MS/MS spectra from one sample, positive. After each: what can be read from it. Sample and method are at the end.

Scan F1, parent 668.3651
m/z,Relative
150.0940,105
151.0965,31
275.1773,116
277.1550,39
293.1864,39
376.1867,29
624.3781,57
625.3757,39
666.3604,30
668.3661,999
Tentative composition C35H50N5O8+. This ion alone may not settle the call. (p = 0.58). Elutes at 3.9 min.
Assigned peaks: 624.3781: C34H50N5O6+ loss of CO2; 376.1867: C19H26N3O5+; 293.1864: C16H25N2O3+; 277.1550: C15H21N2O3+; 275.1773: C21H23+

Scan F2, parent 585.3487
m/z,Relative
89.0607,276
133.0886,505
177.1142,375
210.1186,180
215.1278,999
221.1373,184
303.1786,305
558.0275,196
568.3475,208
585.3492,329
Tentative composition C27H53O13+. A better scan would help confirm this. Elutes at 3.9 min.

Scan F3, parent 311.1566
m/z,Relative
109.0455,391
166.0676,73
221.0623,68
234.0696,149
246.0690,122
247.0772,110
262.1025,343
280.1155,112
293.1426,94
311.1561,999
[M+H]+ of C19H19FN2O, probably N-desmethyl-citalopram, CNCCCC1(c2ccc(F)cc2)OCc2cc(C#N)ccc21. Likely class: Benzene and substituted derivatives. (p = 0.78). Elutes at 3.9 min.
Candidates for C19H19FN2O [M+H]+, with the chance of each: N-desmethyl-citalopram, CNCCCC1(c2ccc(F)cc2)OCc2cc(C#N)ccc21 (0.78); [C-]#[N+]c1ccc2c(c1)COC2(CCCNC)c1ccc(F)cc1 (0.15); other (0.07)
Assigned peaks: 311.1561: precursor; 293.1426: C19H18FN2+ loss of H2O; 262.1025: C18H13FN+ loss of CH7NO; 247.0772: C17H10FN+•; 234.0696: C16H9FN+ loss of C3H11NO; 221.0623: C15H8FN+•; 109.0455: C7H6F+ fluorobenzyl

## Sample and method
Organism: Homo sapiens
Acquired on: maXis
Study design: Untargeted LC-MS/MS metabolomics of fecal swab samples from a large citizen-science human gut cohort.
Clinical group: unhealthy (not otherwise specified)
Extract: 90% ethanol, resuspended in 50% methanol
Material: feces
Project: AmericanGut3K dataset
Tags: Fecal
